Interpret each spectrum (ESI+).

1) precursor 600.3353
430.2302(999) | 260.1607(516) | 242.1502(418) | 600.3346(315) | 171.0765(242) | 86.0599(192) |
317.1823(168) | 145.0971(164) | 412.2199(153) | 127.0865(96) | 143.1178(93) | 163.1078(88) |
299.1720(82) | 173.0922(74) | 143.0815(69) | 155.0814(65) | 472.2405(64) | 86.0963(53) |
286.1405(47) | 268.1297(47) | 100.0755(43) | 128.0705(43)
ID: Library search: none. No formula scored well. Low-mass fragments fit 173.0922 C7H13N2O3+, 171.0765 C7H11N2O3+, 163.1078 C6H15N2O3+, 145.0971 C6H13N2O2+, 143.1178 C7H15N2O+, 143.0815 C6H11N2O2+, 86.0963 C5H12N+, 86.0599 C4H8NO+. Retention 105 s.

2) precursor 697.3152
127.0865(999) | 697.3124(409) <precursor> | 373.1718(397) | 155.0814(324) | 543.2397(313) <C22H35N6O10+> | 229.1184(271) <C10H17N2O4+> |
227.1027(215) <C10H15N2O4+> | 268.1295(131) <C12H18N3O4+> | 250.1188(114) <C12H16N3O3+> | 397.1720(110) | 199.1077(110) <C9H15N2O3+> | 284.1244(102) |
171.0764(101) <C7H11N2O3+> | 86.0599(93) <C4H8NO+> | 551.2444(82) | 325.1505(81) | 640.2919(64) <C27H42N7O11+> | 351.1660(60) |
469.2036(55) | 355.1611(47) | 430.1930(44) | 286.1404(42)
ID: Ion formula probably C29H45N8O12+. Confidence 0.66. Retention 108 s.
Chance of each structure for C29H44N8O12 [M+H]+: CC(NC(=O)CNC(=O)C(CCC(=O)O)NC(=O)C1CCCN1C(=O)CNC(=O)C1CC(O)CN1C(=O)C1CCCN1C(=O)CN)C(=O)O (in silico) (0.10); something else (0.90)

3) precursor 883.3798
286.1405(999) | 883.3923(491) | 189.0872(349) <C7H13N2O4+> | 127.0867(210) | 598.2467(182) | 511.2501(169) |
155.0816(132) | 343.1616(111) | 541.2244(106) | 394.1723(103) | 568.2712(98) | 582.3356(84) |
580.2357(73) | 226.1193(72) <C10H16N3O3+> | 187.0716(70) <C7H11N2O4+> | 451.1941(65) | 523.2145(57) | 266.1137(56) <C12H16N3O4+> |
412.1835(54) | 855.4272(52) | 337.1509(48) | 284.1250(47)
ID: Likely formula C36H54N10O16 ([M+H]+, ion C36H55N10O16+). Confidence 0.76. Retention 110 s.

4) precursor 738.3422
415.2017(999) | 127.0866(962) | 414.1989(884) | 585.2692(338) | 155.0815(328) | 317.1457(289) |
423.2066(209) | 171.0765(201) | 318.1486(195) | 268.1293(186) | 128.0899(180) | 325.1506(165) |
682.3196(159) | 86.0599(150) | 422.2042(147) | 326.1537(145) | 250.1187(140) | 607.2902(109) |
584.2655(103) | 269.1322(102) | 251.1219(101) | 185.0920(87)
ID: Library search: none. No formula scored well. Low-mass fragments fit 171.0765 C7H11N2O3+, 86.0599 C4H8NO+. Retention 105 s.

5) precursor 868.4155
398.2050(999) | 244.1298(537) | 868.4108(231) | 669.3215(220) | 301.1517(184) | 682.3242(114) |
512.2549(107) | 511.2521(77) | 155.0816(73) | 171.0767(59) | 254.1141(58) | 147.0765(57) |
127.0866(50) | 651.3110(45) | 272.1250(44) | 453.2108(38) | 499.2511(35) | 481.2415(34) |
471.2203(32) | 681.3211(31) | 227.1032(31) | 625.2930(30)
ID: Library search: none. No formula scored well. Low-mass fragments fit 171.0767 C7H11N2O3+, 147.0765 C5H11N2O3+. Retention 108 s.

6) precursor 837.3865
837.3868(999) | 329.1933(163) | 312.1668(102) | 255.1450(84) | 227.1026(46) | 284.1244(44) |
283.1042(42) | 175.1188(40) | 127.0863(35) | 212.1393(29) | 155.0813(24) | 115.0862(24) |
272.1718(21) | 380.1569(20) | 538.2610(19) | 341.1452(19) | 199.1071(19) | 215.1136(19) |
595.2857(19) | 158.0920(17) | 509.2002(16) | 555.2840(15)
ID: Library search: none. No formula scored well. Low-mass fragments fit 158.0920 C6H12N3O2+, 115.0862 C5H11N2O+. Retention 103 s.

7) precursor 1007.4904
1007.4869(999) <precursor> | 624.2991(131) | 357.1771(111) | 197.1034(61) | 794.3671(56) | 171.0765(44) <C7H11N2O3+> |
260.1245(36) | 527.2452(35) | 268.1297(35) | 936.4522(30) <C39H70N9O13S2+> | 438.1999(29) | 214.1300(23) <C8H16N5O2+> |
189.0871(20) <C7H13N2O4+> | 111.9391(20) | 155.0815(18) | 127.0866(17) | 367.1725(17) | 651.3215(17) |
623.3260(16) | 464.2258(16) | 681.3203(13) | 111.9490(13)
ID: Ion formula probably C42H75N10O14S2+. Another ion of the same compound would help confirm this. Confidence 0.63. Retention 106 s.

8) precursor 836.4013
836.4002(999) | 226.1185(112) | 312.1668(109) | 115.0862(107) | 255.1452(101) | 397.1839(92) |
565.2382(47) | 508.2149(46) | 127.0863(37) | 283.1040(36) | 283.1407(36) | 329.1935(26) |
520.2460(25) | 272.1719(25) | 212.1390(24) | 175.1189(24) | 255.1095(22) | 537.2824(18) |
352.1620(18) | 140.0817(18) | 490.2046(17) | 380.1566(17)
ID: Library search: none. No formula scored well. Low-mass fragments fit 140.0817 C6H10N3O+, 115.0862 C5H11N2O+. Retention 103 s.

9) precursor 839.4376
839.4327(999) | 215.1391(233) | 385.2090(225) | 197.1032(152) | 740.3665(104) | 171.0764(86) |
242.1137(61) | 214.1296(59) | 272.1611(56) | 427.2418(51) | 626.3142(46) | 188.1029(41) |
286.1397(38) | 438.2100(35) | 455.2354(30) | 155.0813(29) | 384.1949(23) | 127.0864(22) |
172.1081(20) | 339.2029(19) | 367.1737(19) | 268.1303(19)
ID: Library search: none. No formula scored well. Low-mass fragments fit 172.1081 C7H14N3O2+, 171.0764 C7H11N2O3+. Retention 103 s.

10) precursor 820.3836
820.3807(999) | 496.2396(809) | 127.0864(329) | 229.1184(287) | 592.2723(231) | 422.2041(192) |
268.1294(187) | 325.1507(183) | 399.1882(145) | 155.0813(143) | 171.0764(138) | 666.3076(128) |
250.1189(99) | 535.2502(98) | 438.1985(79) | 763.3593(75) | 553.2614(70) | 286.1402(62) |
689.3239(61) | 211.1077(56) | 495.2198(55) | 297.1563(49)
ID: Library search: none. No formula scored well. Low-mass fragments fit 171.0764 C7H11N2O3+. Retention 112 s.

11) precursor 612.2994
454.2311(999) | 187.1076(413) <C8H15N2O3+> | 425.2161(395) | 357.1774(334) <C15H25N4O6+> | 255.1454(205) <C11H19N4O3+> | 86.0597(188) <C4H8NO+> |
268.1299(170) | 171.0763(166) <C7H11N2O3+> | 127.0863(161) | 426.2001(149) | 212.1395(119) <C10H18N3O2+> | 244.1293(117) <C10H18N3O4+> |
256.1294(107) <C11H18N3O4+> | 155.0813(101) | 286.1408(101) | 408.1897(99) | 312.1673(89) <C13H22N5O4+> | 442.2386(84) <C17H36N3O10+> |
369.1782(68) <C16H25N4O6+> | 115.0862(67) <C5H11N2O+> | 238.1188(65) <C11H16N3O3+> | 143.1177(59) <C7H15N2O+>
ID: Likely formula C26H41N7O10 ([M+H]+, ion C26H42N7O10+). Confidence 0.87. Retention 107 s.

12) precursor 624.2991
300.1560(999) | 127.0866(729) | 203.1029(297) <C8H15N2O4+> | 624.2990(294) <precursor> | 155.0815(250) | 422.2045(179) <C19H28N5O6+> |
470.2249(176) <C20H32N5O8+> | 268.1298(166) | 325.1512(163) <C14H21N4O5+> | 171.0766(136) <C7H11N2O3+> | 250.1191(128) <C12H16N3O3+> | 86.0599(92) <C4H8NO+> |
567.2780(63) <C25H39N6O9+> | 357.1772(41) | 297.1565(39) | 365.1825(32) | 143.0816(31) | 211.1080(30) |
454.2313(29) | 228.0984(27) | 394.2097(25) | 167.0815(25)
ID: Likely formula C27H41N7O10 ([M+H]+, ion C27H42N7O10+). This scan alone may not settle the call. Confidence 0.90. Retention 107 s.

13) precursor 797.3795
398.2047(999) | 244.1297(572) | 669.3203(268) <C28H45N8O11+> | 797.3806(224) <precursor> | 301.1516(196) | 155.0816(74) |
272.1248(64) | 147.0765(61) <C5H11N2O3+> | 651.3099(60) | 254.1140(53) | 127.0867(47) | 171.0767(45) <C7H11N2O3+> |
481.2408(36) | 499.2513(35) | 227.1031(31) | 400.1838(31) | 86.0600(30) | 779.3672(30) |
372.1890(30) | 408.1893(29) | 226.1194(28) | 188.1032(26)
ID: Likely formula C33H52N10O13 ([M+H]+, ion C33H53N10O13+). Confidence 0.72. Retention 103 s.

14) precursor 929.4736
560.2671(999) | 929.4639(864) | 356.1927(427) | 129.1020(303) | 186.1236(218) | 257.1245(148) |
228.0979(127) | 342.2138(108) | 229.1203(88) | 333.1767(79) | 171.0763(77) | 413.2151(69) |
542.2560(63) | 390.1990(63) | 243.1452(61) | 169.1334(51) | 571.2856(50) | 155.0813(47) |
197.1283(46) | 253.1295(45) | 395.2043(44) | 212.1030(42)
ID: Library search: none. No formula scored well. Low-mass fragments fit 171.0763 C7H11N2O3+, 169.1334 C9H17N2O+. Retention 104 s.

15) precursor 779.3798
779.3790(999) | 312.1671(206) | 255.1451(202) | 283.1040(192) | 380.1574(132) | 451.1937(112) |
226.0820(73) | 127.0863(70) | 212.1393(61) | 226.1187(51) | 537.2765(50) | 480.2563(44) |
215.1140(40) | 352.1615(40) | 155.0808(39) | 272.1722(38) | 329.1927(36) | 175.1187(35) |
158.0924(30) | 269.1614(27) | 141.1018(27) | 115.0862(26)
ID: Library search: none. No formula scored well. Low-mass fragments fit 158.0924 C6H12N3O2+, 115.0862 C5H11N2O+. Retention 107 s.

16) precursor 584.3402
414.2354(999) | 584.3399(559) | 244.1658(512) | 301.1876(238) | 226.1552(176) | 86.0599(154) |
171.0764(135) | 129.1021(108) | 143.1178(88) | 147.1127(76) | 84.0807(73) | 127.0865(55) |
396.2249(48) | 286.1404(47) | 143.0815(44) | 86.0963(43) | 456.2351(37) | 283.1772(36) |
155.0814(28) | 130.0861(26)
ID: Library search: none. No formula scored well. Low-mass fragments fit 171.0764 C7H11N2O3+, 147.1127 C6H15N2O2+, 143.1178 C7H15N2O+, 129.1021 C6H13N2O+, 86.0599 C4H8NO+, 84.0807 C5H10N+. Retention 105 s.

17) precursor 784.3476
784.3452(999) <precursor> | 486.2177(419) | 127.0860(397) | 284.1239(348) <C12H18N3O5+> | 203.1021(306) <C8H15N2O4+> | 155.0808(249) |
507.2184(243) | 543.2394(237) | 525.2289(226) | 582.2496(224) | 227.1021(202) <C10H15N2O4+> | 260.1233(184) |
242.1126(159) | 564.2395(157) | 224.1023(139) <C10H14N3O3+> | 410.1664(107) | 281.1244(107) | 341.1447(102) |
353.1445(95) | 468.2076(93) | 392.1561(91) | 489.2083(81)
ID: Ion formula probably C32H50N9O14+. Another ion of the same compound would help confirm this. Confidence 0.61. Retention 109 s.

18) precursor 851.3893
851.3864(999) <precursor> | 527.2447(955) | 127.0864(370) | 430.1932(255) | 325.1506(198) | 422.2040(169) |
260.1240(157) <C10H18N3O5+> | 697.3127(156) | 268.1292(156) <C12H18N3O4+> | 155.0812(134) | 592.2719(115) | 171.0762(115) <C7H11N2O3+> |
250.1187(95) <C12H16N3O3+> | 794.3649(90) <C34H52N9O13+> | 584.2672(61) | 438.1984(55) | 297.1560(50) | 211.1077(49) <C10H15N2O3+> |
535.2506(48) | 317.1458(48) | 139.0863(36) | 143.0813(34)
ID: Ion formula probably C36H55N10O14+. Another ion of the same compound would help confirm this. Confidence 0.68. Retention 109 s.

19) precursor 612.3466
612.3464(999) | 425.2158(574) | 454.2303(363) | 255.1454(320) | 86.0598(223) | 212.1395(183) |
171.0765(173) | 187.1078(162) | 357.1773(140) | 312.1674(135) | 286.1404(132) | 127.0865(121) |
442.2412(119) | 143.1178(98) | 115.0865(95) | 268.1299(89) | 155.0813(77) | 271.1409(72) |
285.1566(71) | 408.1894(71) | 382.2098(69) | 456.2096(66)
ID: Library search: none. No formula scored well. Low-mass fragments fit 171.0765 C7H11N2O3+, 143.1178 C7H15N2O+, 115.0865 C5H11N2O+, 86.0598 C4H8NO+. Retention 108 s.

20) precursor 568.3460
301.1877(999) <C13H25N4O4+> | 127.0865(931) | 568.3450(666) <precursor> | 244.1658(619) <C11H22N3O3+> | 155.0814(463) | 226.1553(179) <C11H20N3O2+> |
250.1552(168) <C13H20N3O2+> | 147.1128(161) <C6H15N2O2+> | 129.1021(160) <C6H13N2O+> | 84.0806(140) <C5H10N+> | 86.0963(129) <C5H12N+> | 283.1772(94) <C13H23N4O3+> |
325.1874(85) <C15H25N4O4+> | 130.0862(76) <C6H12NO2+> | 183.1493(74) <C10H19N2O+> | 286.1766(43) | 268.1664(42) <C13H22N3O3+> | 414.2726(42) |
212.1035(39) | 297.1928(39) | 265.1665(33) | 173.0919(31)
ID: Ion formula probably C26H46N7O7+. Confidence 0.61. Retention 111 s.

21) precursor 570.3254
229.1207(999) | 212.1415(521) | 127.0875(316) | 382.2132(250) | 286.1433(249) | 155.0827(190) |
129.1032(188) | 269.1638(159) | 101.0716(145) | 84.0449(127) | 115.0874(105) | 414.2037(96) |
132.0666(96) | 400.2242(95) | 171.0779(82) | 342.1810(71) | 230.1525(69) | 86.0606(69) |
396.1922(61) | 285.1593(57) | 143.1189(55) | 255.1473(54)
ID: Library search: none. No formula scored well. Low-mass fragments fit 101.0716 C4H9N2O+, 86.0606 C4H8NO+, 84.0449 C4H6NO+. Retention 104 s.

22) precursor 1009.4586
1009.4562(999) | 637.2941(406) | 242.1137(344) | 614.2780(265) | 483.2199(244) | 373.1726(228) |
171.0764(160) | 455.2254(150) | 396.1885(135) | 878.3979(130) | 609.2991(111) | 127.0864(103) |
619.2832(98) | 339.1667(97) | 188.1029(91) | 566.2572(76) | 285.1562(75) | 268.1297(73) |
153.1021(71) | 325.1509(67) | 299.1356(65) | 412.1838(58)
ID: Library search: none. No formula scored well. Low-mass fragments fit 171.0764 C7H11N2O3+, 153.1021 C8H13N2O+. Retention 102 s.

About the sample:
Source: Burkholderia
Acquired on: Orbitrap ID-X
Study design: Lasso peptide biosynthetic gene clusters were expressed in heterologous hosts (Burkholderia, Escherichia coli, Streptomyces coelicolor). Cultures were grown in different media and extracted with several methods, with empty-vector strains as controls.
Medium: 2S4G
Extract: XAD resin
Method: Orbitrap ID-X LC-MS/MS
Project: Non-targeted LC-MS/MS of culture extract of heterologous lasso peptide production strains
